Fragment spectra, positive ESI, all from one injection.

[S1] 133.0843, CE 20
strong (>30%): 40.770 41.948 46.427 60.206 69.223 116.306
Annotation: Best ion formula, uncertain: C6H13O3+. A better scan would help confirm this. Some main peaks are unassigned, so the spectrum may be mixed. RT 24.4 min.

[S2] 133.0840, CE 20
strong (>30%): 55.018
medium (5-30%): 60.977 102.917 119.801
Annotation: Best ion formula, uncertain: C6H13O3+. RT 24.6 min.
Peak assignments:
55.018 = C3H3O+ (loss of C3H10O2)
Structure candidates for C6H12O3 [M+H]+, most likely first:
0.48 Paraldehyde, CC1OC(C)OC(C)O1
0.52 other

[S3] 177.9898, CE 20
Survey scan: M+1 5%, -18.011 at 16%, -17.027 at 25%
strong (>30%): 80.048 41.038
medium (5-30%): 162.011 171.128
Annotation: Reads as inorganic or metal-containing ion. A better scan would help confirm this. RT 24.7 min.

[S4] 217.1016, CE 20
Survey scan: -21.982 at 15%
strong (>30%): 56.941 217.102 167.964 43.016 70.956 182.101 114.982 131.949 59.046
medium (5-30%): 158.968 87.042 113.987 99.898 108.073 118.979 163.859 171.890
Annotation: Reads as inorganic or metal-containing ion. A better scan would help confirm this. RT 24.7 min.

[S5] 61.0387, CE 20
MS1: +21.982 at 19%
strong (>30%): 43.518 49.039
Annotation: CH5N2O+; most likely CH4N2O as [M+H]+. No structure assigned. A better scan would help confirm this. RT 24.7 min.
Structure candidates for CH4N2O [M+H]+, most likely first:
0.31 Urea, NC(N)=O
0.06 Formylhydrazine, NNC=O
0.63 other

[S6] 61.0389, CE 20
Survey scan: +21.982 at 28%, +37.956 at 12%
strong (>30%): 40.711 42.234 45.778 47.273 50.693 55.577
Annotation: Best ion formula, uncertain: CH5N2O+. A better scan would help confirm this. Some main peaks are unassigned, so the spectrum may be mixed. RT 24.3 min.

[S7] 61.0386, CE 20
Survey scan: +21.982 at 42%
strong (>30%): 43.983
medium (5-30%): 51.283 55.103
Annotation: Best ion formula, uncertain: CH5N2O+. A better scan would help confirm this. Some main peaks are unassigned, so the spectrum may be mixed. RT 24.5 min.

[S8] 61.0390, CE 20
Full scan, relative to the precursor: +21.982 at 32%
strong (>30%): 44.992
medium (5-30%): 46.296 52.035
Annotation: Best ion formula, uncertain: CH5N2O+. A better scan would help confirm this. Some main peaks are unassigned, so the spectrum may be mixed. RT 24.5 min.

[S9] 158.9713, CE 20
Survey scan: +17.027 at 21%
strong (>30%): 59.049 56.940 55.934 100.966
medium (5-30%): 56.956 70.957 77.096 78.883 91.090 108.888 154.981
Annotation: Reads as inorganic or metal-containing ion. RT 24.7 min.

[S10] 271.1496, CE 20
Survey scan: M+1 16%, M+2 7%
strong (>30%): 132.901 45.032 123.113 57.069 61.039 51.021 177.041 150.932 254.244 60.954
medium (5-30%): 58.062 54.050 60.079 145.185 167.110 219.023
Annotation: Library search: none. No formula scored well. By mass alone: 60.079 C3H10N+, 57.069 C4H9+, 45.032 C2H5O+. RT 24.6 min.

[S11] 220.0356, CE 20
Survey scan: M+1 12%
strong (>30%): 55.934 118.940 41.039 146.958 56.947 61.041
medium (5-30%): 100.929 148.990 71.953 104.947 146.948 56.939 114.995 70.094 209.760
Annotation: Reads as inorganic or metal-containing ion. RT 24.4 min.

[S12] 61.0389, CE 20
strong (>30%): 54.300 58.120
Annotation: Best ion formula, uncertain: CH5N2O+. A better scan would help confirm this. Some main peaks are unassigned, so the spectrum may be mixed. RT 24.5 min.

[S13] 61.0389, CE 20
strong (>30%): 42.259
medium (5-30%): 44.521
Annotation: Best ion formula, uncertain: CH5N2O+. A better scan would help confirm this. Some main peaks are unassigned, so the spectrum may be mixed. RT 24.6 min.

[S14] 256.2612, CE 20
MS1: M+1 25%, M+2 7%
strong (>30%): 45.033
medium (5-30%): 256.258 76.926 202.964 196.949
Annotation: Best ion formula, uncertain: C16H34NO+. This ion alone may not settle the call. RT 24.7 min.
Peak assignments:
45.033 = C2H5O+

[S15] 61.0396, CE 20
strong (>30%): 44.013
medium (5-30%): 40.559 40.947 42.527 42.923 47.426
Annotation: CH5N2O+; most likely CH4N2O as [M+H]+. No structure assigned. RT 24.7 min.
Peak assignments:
44.013 = CH2NO+ (loss of NH3)
Structure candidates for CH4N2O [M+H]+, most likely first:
0.43 Urea, NC(N)=O
0.08 Formylhydrazine, NNC=O
0.03 imino-methyl-oxidoazanium, C[N+](=N)[O-]
0.46 other

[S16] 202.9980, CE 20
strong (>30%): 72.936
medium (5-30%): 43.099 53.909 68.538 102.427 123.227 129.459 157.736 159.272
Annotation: Reads as inorganic or metal-containing ion. A better scan would help confirm this. The spectrum may be mixed. RT 24.5 min.

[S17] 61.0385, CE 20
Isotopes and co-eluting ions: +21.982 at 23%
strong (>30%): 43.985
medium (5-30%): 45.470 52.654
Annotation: Best ion formula, uncertain: CH5N2O+. A better scan would help confirm this. Some main peaks are unassigned, so the spectrum may be mixed. RT 24.4 min.

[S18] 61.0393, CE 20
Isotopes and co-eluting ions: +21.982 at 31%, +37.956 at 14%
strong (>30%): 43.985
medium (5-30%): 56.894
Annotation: Best ion formula, uncertain: CH5N2O+. A better scan would help confirm this. Some main peaks are unassigned, so the spectrum may be mixed. RT 24.3 min.

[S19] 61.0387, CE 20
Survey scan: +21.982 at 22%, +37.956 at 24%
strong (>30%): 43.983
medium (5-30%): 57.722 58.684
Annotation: Best ion formula, uncertain: CH5N2O+. A better scan would help confirm this. Some main peaks are unassigned, so the spectrum may be mixed. RT 24.5 min.

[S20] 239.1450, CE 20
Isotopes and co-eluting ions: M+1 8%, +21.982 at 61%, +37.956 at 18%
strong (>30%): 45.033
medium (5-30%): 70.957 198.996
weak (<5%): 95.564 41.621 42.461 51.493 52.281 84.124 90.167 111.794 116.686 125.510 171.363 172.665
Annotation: C10H23O6+; most likely C10H22O6 as [M+H]+. No structure assigned. A better scan would help confirm this. RT 24.5 min.
Peak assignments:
45.033 = C2H5O+
Structure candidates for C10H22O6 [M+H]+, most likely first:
0.27 pentaethylene glycol, OCCOCCOCCOCCOCCO
0.73 other

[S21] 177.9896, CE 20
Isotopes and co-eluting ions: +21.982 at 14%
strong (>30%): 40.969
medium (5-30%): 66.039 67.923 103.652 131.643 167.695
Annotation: Reads as inorganic or metal-containing ion. A better scan would help confirm this. RT 24.5 min.

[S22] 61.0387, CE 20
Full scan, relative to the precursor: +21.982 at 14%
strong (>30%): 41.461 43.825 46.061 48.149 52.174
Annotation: Best ion formula, uncertain: CH5N2O+. A better scan would help confirm this. Some main peaks are unassigned, so the spectrum may be mixed. RT 24.3 min.

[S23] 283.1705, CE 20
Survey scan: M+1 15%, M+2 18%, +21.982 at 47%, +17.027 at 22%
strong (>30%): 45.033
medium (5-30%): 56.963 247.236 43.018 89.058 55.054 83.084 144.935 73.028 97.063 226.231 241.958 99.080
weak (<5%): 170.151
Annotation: C12H27O7+; most likely C12H26O7 as [M+H]+. No structure assigned. A better scan would help confirm this. RT 24.6 min.
Peak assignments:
43.018 = C2H3O+
45.033 = C2H5O+
55.054 = C4H7+
73.028 = C3H5O2+
83.084 = C6H11+
89.058 = C4H9O2+
97.063 = C6H9O+
99.080 = C6H11O+
Structure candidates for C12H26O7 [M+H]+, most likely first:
0.23 Hexaethylene glycol, OCCOCCOCCOCCOCCOCCO
0.77 other

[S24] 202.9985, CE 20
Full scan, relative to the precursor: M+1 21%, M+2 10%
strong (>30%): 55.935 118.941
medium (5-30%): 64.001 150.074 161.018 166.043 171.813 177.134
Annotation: Reads as inorganic or metal-containing ion. A better scan would help confirm this. RT 24.4 min.

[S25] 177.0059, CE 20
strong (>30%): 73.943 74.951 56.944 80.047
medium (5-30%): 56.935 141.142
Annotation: Reads as inorganic or metal-containing ion. The spectrum may be mixed. RT 24.5 min.

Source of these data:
Organism or sample type: Homo sapiens
Acquired on: Bruker TIMS tof MS
Study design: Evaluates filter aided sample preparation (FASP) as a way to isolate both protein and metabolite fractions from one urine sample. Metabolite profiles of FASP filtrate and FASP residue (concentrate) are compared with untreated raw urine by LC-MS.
Run details: material: urine; extract: FASP filtrate; chromatography: Reversed phase; Bruker Intensity Solo 1.8 C18-2 (2.1 × 100 mm 1.8 μm 90 Å); sample source: Urine; factor: Metabolite peak Area
Title: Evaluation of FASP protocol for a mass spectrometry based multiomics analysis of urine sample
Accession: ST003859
